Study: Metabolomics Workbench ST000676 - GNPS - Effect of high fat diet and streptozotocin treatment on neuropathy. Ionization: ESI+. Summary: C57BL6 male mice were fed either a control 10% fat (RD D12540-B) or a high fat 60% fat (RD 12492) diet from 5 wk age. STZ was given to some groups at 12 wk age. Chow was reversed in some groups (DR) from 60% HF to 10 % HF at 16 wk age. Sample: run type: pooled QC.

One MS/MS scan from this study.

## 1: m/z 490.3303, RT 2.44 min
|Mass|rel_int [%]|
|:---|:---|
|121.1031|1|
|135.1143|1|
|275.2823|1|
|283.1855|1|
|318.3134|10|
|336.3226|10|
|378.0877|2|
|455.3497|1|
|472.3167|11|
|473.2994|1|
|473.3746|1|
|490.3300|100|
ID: Best ion formula, uncertain: C25H49NO6P+. This scan alone may not settle the call. (p = 0.70).
Fragment ions: 318.3134 = C22H40N+; 472.3167 = C25H47NO5P+; 473.2994 = C25H46O6P+; 490.3300 = C25H49NO6P+ precursor
